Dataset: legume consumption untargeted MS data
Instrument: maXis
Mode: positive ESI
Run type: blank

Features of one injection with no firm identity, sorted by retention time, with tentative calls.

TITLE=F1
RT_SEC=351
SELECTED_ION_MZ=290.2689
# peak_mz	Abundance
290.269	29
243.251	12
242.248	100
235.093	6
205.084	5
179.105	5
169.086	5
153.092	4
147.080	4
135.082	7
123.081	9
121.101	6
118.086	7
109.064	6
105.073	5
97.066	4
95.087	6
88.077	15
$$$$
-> Likely formula C16H35NO3 ([M+H]+, ion C16H36NO3+). Likely class: Organonitrogen compounds.
Ranked candidates for C16H35NO3 [M+H]+: N,N-bis(2-hydroxyethyl)dodecan-1-amine oxide, CCCCCCCCCCCC[N+]([O-])(CCO)CCO 0.46; something else 0.54

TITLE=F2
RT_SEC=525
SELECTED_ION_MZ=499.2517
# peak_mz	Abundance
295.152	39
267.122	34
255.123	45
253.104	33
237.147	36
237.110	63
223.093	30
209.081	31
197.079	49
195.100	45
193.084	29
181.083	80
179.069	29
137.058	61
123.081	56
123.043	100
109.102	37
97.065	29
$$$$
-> Fragments with one fitting formula: 109.102 C8H13+.

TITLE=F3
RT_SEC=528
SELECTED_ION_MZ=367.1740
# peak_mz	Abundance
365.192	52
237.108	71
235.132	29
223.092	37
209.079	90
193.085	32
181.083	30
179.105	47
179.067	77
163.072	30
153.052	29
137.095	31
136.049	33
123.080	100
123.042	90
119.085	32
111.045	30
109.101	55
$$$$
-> Tentative composition C17H28NaO7+. The call may need more than this one scan.

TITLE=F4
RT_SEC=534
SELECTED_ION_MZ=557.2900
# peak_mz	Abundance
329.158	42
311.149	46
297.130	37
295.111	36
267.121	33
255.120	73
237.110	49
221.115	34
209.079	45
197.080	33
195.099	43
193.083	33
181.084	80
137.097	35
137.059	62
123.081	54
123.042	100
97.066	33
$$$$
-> Unassigned.

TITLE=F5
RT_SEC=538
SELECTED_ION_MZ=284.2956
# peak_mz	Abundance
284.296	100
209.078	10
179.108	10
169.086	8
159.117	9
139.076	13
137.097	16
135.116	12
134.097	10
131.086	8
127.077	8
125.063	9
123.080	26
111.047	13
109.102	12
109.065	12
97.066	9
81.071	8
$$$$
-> Main product ions: 109.102 C8H13+, 97.066 C6H9O+, 81.071 C6H9+. Tentative composition C18H38NO+.

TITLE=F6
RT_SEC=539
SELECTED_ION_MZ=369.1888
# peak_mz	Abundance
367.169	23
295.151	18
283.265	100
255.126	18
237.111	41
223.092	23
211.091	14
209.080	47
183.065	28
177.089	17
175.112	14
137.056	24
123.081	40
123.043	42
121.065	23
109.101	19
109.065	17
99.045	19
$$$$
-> Tentative composition C19H29O7+. The call may need more than this one scan.

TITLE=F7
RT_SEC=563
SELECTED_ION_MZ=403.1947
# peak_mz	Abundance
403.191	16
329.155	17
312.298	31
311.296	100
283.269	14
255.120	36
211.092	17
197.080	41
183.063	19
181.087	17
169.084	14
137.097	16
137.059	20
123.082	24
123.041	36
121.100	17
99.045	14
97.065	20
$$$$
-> Unassigned.

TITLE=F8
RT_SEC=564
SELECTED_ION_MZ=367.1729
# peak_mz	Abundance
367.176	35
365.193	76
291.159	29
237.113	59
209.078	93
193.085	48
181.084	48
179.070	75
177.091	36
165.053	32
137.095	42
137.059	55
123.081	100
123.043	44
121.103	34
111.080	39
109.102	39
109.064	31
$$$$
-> Fragments with one fitting formula: 109.102 C8H13+.

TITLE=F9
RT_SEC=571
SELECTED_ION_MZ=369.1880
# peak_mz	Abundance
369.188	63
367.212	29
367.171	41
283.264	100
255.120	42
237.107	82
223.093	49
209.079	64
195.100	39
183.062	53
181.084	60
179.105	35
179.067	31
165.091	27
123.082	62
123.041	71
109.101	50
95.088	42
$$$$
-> No confident match or formula.

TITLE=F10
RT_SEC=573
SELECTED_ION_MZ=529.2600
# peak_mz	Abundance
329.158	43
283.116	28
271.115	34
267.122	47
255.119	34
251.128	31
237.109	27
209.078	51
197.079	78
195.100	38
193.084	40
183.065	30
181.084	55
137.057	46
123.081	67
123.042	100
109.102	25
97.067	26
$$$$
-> Fragments with one fitting formula: 109.102 C8H13+, 97.067 C6H9O+.

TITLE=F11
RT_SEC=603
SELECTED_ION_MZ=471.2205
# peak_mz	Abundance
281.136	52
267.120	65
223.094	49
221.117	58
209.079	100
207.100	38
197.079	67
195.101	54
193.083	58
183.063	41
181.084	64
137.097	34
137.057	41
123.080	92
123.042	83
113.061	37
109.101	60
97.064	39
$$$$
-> Unknown.

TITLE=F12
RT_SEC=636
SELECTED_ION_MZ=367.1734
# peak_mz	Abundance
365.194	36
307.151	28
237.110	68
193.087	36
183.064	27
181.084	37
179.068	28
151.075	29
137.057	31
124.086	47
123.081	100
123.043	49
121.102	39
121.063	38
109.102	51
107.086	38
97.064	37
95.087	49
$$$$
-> Losses from the precursor: C2H4O2 to 307.151. Fragments with one fitting formula: 109.102 C8H13+, 107.086 C8H11+, 95.087 C7H11+. Ranked ion formulas (unconfirmed): C17H28NaO7+ 0.13.

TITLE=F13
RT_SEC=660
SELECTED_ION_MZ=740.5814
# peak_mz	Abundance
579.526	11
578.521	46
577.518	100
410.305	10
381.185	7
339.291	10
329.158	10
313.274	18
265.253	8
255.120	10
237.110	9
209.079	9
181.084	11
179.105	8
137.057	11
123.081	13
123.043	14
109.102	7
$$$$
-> Fragments with one fitting formula: 109.102 C8H13+.

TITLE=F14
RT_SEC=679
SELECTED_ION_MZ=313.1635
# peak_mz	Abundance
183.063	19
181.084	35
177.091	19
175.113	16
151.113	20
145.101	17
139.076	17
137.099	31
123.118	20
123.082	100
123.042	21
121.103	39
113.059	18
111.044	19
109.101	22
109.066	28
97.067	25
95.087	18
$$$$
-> Tentative composition C16H25O6+. The call may need more than this one scan.

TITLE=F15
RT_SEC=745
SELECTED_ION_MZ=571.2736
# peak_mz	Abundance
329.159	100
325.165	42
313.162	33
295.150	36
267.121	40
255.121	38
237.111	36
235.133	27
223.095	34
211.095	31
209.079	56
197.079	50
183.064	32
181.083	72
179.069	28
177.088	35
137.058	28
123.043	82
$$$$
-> Ranked ion formulas (unconfirmed): C26H44NaO12+ 0.12.

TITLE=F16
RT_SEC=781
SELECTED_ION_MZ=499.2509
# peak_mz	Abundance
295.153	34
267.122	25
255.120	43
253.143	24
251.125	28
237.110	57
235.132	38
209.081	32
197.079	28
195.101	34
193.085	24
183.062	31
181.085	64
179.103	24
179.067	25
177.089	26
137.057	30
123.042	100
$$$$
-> Tentative composition C23H40NaO10+. This scan alone may not settle the call.

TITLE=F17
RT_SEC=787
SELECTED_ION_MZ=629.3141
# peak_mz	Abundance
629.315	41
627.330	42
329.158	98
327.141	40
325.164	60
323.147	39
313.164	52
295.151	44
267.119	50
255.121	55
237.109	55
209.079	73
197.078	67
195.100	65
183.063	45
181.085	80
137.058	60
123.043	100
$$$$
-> Ranked ion formulas (unconfirmed): C29H50NaO13+ 0.09.

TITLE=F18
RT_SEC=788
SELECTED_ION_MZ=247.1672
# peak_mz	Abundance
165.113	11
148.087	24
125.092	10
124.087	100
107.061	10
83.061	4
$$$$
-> Assigned ions: 148.087 C8H10N3+, 107.061 C6H7N2+. Tentative composition C12H19N6+.

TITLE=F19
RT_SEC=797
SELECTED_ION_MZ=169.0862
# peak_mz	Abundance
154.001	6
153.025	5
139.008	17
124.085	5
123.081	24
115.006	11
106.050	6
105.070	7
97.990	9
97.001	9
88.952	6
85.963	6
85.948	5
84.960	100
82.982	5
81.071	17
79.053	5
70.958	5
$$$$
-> Fragments: 105.070 C8H9+, 81.071 C6H9+. Likely formula C9H12O3 ([M+H]+, ion C9H13O3+). Some main peaks are unassigned, so the spectrum may be mixed.
